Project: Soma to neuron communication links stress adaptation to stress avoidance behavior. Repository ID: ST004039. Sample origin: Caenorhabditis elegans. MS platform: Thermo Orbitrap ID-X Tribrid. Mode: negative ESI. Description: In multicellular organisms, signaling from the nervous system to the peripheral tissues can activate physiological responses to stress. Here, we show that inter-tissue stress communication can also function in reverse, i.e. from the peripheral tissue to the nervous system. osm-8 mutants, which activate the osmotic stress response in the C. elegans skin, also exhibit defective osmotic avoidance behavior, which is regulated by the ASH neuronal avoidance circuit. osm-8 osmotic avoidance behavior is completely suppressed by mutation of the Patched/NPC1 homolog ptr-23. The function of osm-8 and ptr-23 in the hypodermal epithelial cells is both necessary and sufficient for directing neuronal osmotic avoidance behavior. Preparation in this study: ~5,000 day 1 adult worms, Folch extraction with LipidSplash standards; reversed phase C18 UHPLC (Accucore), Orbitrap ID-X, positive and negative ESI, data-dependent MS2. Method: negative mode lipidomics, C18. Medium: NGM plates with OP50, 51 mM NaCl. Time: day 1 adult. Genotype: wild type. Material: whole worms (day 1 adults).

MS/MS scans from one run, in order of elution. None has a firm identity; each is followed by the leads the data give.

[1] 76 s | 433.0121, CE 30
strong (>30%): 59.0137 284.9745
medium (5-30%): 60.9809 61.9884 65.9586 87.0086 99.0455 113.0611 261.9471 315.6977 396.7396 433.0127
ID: Formula: undetermined. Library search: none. The spectrum may be mixed.

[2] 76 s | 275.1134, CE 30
strong (>30%): 59.0138 [C2H3O2-] 87.0091 [C3H3O3- (loss of C9H16O4)] 143.0715 [C7H11O3- (loss of C5H8O4)] 147.0673 179.8806 275.1154 [precursor]
medium (5-30%): 57.0347 [C3H5O-] 201.0139
ID: Best ion formula, uncertain: C12H19O7-. The spectrum may be mixed.

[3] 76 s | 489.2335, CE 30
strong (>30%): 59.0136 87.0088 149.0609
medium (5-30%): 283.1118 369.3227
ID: Formula: undetermined. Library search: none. The spectrum may be mixed.

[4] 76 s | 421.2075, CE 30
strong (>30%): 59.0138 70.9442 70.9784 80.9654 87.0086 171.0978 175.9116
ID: Best ion formula, uncertain: C19H33O10-. Another ion of the same compound would help confirm this. Much of the strong signal is not assigned to this ion. The spectrum may be mixed.

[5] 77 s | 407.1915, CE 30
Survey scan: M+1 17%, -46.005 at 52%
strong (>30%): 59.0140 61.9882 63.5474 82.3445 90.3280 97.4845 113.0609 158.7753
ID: Best ion formula, uncertain: C18H31O10-. Much of the strong signal is not assigned to this ion.

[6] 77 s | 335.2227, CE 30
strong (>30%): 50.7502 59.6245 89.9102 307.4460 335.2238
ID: Best ion formula, uncertain: C20H31O4-. This scan alone may not settle the call. Much of the strong signal is not assigned to this ion. The spectrum may be mixed.

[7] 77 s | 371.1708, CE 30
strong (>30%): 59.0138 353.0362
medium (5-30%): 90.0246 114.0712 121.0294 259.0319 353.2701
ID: Best ion formula, uncertain: C18H27O8-. This scan alone may not settle the call. Much of the strong signal is not assigned to this ion. The spectrum may be mixed.

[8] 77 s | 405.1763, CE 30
strong (>30%): 59.0138 [C2H3O2-]
medium (5-30%): 51.0147 68.6838 76.5045 98.2350
ID: Composition C18H29O10-; not identified further. This scan alone may not settle the call. The spectrum may be mixed.

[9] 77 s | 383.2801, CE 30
strong (>30%): 59.0141 [C2H3O2-] 73.0295 [C3H5O2-] 87.0086 [C3H3O3-] 94.0651 334.0381 383.2803 [precursor]
ID: Best ion formula, uncertain: C22H39O5-. The spectrum may be mixed.

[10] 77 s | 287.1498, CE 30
strong (>30%): 59.0138 [C2H3O2-]
medium (5-30%): 52.4316 164.5126 259.3138 276.4679
ID: Composition C14H23O6-; not identified further. This scan alone may not settle the call. The spectrum may be mixed.

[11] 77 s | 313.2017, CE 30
strong (>30%): 59.0139 [C2H3O2-] 87.0089 [C3H3O3-] 91.0222 295.2277
ID: Best ion formula, uncertain: C17H29O5-. The spectrum may be mixed.

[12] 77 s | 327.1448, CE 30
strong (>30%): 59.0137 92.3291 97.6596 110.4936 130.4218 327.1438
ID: Composition C16H23O7-; not identified further. This scan alone may not settle the call. The spectrum may be mixed.

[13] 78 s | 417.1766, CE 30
strong (>30%): 59.0138 [C2H3O2-]
medium (5-30%): 142.8831 389.7020
ID: Composition C19H29O10-; not identified further. This scan alone may not settle the call. The spectrum may be mixed.

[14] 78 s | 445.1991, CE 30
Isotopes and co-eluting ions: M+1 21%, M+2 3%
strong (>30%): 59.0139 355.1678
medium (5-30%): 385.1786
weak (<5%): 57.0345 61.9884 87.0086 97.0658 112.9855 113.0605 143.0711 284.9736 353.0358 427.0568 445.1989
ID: Mass differences fit C2H4O2 to 385.1786. Candidate ion formulas, none certain: C21H34O8P-, score 0.87. If right, neutral C21H35O8P, [M-H]-. Under C21H34O8P-: fragment formulas: 385.1786 C19H30O6P-, 355.1678 C18H28O5P-, 59.0139 C2H3O2-. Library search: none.

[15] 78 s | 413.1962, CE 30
strong (>30%): 59.0137 [C2H3O2-] 85.0296 [C4H5O2-]
medium (5-30%): 83.0231 129.8314 133.0656 [C9H9O-]
ID: Best ion formula, uncertain: C24H29O6-. This scan alone may not settle the call. The spectrum may be mixed.

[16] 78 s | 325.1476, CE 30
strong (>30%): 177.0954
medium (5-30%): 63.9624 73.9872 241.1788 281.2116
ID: Candidate ion formulas, none certain: C17H25O4S-, score 0.09. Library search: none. The spectrum may be mixed.

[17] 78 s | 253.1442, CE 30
strong (>30%): 209.1550 [C13H21O2- (loss of CO2)]
medium (5-30%): 66.7888 75.8113 242.3106
ID: Composition C14H21O4-; not identified further. This scan alone may not settle the call. The spectrum may be mixed.

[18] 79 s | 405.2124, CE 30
strong (>30%): 59.0138 [C2H3O2-]
medium (5-30%): 69.7001 69.9462 109.6300 129.5836
ID: Best ion formula, uncertain: C19H33O9-. This scan alone may not settle the call. The spectrum may be mixed.

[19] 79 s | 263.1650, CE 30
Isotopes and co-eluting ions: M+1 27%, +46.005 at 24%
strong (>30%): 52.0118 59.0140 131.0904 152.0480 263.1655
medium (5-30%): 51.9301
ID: Best ion formula, uncertain: C16H23O3-.

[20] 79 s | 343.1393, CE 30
strong (>30%): 59.0137 [C2H3O2-] 343.1385 [precursor]
medium (5-30%): 75.5282 83.8703 169.4040
ID: Composition C16H23O8-; not identified further. This scan alone may not settle the call. The spectrum may be mixed.

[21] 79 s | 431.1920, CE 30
strong (>30%): 59.0139 [C2H3O2-] 87.0087 [C3H3O3-] 106.4967 353.0372
medium (5-30%): 54.2533
ID: Composition C20H31O10-; not identified further. This scan alone may not settle the call. The spectrum may be mixed.

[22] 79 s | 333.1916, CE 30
strong (>30%): 59.0137 [C2H3O2-] 87.0091 [C3H3O3-]
medium (5-30%): 113.0611 [C6H9O2-] 118.9163
ID: Best ion formula, uncertain: C16H29O7-. The spectrum may be mixed.

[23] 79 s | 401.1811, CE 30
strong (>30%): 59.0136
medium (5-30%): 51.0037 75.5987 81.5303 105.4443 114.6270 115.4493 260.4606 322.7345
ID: Best ion formula, uncertain: C19H29O9-. Much of the strong signal is not assigned to this ion. The spectrum may be mixed.

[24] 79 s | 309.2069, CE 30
strong (>30%): 59.0138 [C2H3O2-]
medium (5-30%): 249.0979 263.1457 291.0925 291.1953 309.2100 [precursor]
ID: Best ion formula, uncertain: C18H29O4-. The spectrum may be mixed.

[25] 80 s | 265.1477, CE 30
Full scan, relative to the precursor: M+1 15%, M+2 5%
strong (>30%): 265.1479 [precursor]
medium (5-30%): 96.9602 [HO4S- (loss of C12H24)]
weak (<5%): 63.7970 64.2170 72.1131 72.2706
ID: Likely Dodecyl sulfate, CCCCCCCCCCCCOS(=O)(=O)O or a close isomer (C12H26O4S, [M-H]-). Likely class: Organic sulfuric acids and derivatives. This scan alone may not settle the call.
Chance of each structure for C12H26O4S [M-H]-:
- Dodecyl sulfate, CCCCCCCCCCCCOS(=O)(=O)O, p=74%
- other, p=26%

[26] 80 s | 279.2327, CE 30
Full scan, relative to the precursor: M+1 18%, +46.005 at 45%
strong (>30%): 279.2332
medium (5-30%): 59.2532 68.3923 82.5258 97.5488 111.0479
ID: Best ion formula, uncertain: C18H31O2-. Another ion of the same compound would help confirm this.

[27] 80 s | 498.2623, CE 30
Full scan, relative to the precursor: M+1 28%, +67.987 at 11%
strong (>30%): 498.2632 [precursor]
medium (5-30%): 61.9883 78.9589 [O3P-] 112.9856 152.9958 [C3H6O5P-] 171.0063 [C3H8O6P-] 424.2250 [C22H35NO5P- (loss of C3H6O2)]
weak (<5%): 60.0874
ID: Best ion formula, uncertain: C25H41NO7P-. Likely class: Glycerophospholipids.

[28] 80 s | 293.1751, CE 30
strong (>30%): 59.0138 [C2H3O2-] 233.1034
weak (<5%): 75.0840 149.0098 166.0618 193.1606 217.0738 233.0725 233.0799 234.1056
ID: Composition C17H25O4-; not identified further. This scan alone may not settle the call. The spectrum may be mixed.
Chance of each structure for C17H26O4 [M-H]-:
- (3,5-ditert-butyl-4-hydroxyphenyl) 3-hydroxypropanoate, CC(C)(C)c1cc(OC(=O)CCO)cc(C(C)(C)C)c1O, p=7%
- CCOC(=O)Oc1cc(C(C)(C)C)c(O)c(C(C)(C)C)c1 (in silico), p=5%
- other, p=88%

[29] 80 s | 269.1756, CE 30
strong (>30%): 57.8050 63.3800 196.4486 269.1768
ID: Composition C15H25O4-; not identified further. This scan alone may not settle the call. The spectrum may be mixed.
